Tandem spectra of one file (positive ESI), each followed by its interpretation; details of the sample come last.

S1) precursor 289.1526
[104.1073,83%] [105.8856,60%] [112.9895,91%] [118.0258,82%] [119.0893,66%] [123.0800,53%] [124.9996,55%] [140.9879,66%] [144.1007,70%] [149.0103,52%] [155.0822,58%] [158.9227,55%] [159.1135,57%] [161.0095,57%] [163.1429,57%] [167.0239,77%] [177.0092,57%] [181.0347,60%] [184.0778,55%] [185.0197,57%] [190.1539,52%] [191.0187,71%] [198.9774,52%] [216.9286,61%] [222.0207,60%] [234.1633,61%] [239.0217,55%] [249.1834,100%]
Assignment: Best ion formula, uncertain: C12H27NaO4P+. Another ion of the same compound would help confirm this. Some main peaks are unassigned, so the spectrum may be mixed. Observed at 6.5 min.

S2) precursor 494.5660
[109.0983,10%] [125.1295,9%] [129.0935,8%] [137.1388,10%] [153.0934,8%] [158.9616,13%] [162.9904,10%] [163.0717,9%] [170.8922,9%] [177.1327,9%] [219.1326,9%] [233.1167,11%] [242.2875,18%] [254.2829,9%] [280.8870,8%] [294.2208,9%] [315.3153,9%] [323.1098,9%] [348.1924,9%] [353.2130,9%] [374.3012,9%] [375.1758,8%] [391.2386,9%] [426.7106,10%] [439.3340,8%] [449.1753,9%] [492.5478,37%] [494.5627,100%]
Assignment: Best ion formula, uncertain: C34H72N+. Observed at 9.8 min.

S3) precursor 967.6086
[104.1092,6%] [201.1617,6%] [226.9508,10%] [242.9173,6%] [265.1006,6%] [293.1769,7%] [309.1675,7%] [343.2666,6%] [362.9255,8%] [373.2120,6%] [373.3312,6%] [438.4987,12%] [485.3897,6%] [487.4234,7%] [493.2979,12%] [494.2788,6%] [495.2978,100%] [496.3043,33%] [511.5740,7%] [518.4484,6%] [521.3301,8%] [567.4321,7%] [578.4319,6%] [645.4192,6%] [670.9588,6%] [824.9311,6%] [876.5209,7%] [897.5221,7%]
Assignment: Best ion formula, uncertain: C58H90NaO6P2+. Another ion of the same compound would help confirm this. Observed at 9.2 min.

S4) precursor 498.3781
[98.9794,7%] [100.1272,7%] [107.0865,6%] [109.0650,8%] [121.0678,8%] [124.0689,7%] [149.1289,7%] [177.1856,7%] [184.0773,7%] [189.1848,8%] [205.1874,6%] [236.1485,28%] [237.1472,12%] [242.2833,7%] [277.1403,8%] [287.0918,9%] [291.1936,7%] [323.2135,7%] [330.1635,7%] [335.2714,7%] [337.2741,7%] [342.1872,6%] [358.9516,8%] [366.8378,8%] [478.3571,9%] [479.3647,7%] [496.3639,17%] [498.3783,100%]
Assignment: Best ion formula, uncertain: C28H52NO6+. Observed at 6.5 min.

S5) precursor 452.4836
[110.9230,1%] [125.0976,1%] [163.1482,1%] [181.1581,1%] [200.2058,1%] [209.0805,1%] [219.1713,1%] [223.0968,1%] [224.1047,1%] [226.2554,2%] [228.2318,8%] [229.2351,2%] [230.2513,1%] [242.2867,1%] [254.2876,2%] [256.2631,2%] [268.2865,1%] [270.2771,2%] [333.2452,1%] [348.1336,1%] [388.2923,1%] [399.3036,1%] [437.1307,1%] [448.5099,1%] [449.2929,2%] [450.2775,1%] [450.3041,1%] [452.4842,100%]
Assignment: Best ion formula, uncertain: C30H62NO+. Observed at 12.2 min.

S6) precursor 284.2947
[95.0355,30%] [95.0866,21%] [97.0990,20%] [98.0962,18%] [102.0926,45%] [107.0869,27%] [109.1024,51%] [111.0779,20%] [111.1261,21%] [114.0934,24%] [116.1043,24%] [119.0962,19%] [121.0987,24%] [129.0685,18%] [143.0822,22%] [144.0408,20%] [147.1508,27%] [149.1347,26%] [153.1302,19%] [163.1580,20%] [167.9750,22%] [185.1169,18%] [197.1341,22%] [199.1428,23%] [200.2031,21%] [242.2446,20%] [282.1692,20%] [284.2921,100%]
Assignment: Best ion formula, uncertain: C18H38NO+. Some main peaks are unassigned, so the spectrum may be mixed. Observed at 8.6 min.

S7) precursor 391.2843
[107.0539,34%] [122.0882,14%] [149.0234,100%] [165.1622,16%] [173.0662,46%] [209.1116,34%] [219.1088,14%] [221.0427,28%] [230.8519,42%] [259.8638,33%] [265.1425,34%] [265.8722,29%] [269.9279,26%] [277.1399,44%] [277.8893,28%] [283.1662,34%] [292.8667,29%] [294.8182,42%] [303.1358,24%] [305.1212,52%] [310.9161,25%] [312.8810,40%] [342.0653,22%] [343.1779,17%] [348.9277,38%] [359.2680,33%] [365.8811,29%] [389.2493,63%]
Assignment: Assigned ions: 265.1425 C15H21O4+, 165.1622 C12H21+, 149.0234 C8H5O3+. Best ion formula, uncertain: C24H39O4+. Some main peaks are unassigned, so the spectrum may be mixed. Observed at 13.4 min.

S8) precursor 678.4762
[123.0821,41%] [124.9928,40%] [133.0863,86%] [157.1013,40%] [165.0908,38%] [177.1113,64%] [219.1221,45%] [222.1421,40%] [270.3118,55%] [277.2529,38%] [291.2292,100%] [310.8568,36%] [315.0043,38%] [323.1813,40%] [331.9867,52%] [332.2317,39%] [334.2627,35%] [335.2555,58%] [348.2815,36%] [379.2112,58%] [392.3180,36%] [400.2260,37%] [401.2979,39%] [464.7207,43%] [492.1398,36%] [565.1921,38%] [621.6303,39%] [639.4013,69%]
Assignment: Best ion formula, uncertain: C35H68NO11+. Observed at 7.1 min.

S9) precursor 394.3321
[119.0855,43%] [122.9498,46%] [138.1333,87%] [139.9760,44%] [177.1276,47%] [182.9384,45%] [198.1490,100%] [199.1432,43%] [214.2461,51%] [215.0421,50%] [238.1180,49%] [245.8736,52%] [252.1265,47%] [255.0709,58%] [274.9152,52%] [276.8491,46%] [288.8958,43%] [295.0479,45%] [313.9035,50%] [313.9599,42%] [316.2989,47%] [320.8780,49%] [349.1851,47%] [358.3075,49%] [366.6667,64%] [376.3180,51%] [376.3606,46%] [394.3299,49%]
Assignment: Main product ions: 376.3180 C24H42NO2+, 358.3075 C24H40NO+, 198.1490 C11H20NO2+. Best ion formula, uncertain: C24H44NO3+. Some main peaks are unassigned, so the spectrum may be mixed. Observed at 5.8 min.

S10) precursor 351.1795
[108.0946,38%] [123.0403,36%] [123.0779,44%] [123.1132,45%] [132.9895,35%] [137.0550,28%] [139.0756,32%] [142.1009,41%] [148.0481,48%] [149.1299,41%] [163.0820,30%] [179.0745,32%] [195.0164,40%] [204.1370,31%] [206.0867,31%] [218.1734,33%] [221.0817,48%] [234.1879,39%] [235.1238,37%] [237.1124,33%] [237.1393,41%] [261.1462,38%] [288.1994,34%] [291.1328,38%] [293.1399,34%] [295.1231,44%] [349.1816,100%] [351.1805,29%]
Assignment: Best ion formula, uncertain: C17H28NaO6+. The call may need more than this one scan. Observed at 11.5 min.

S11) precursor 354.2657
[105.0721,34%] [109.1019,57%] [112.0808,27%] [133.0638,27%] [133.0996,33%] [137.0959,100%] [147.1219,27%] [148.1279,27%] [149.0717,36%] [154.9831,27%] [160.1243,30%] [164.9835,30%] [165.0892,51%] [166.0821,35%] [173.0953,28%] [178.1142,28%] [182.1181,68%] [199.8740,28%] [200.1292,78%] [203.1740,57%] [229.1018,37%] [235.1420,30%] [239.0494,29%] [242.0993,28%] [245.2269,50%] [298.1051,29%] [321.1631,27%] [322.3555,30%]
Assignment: Best ion formula, uncertain: C20H36NO4+. Some main peaks are unassigned, so the spectrum may be mixed. Observed at 6.8 min.

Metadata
Listed for the study as a whole: Acropora, Porites
MS platform: maXis
Study design: Coral holobionts on remote reef islands were sampled along transects across the interface with competing algae or other corals. Samples A to E run from coral, through the interaction zone, into the competitor. The study tests how self versus non-self interactions change the coral metabolome.
Method: maXis qTOF positive mode
Material: coral or algae tissue disc
Extract: 70% methanol
Setting: Malden island
Transect sample: E
Project: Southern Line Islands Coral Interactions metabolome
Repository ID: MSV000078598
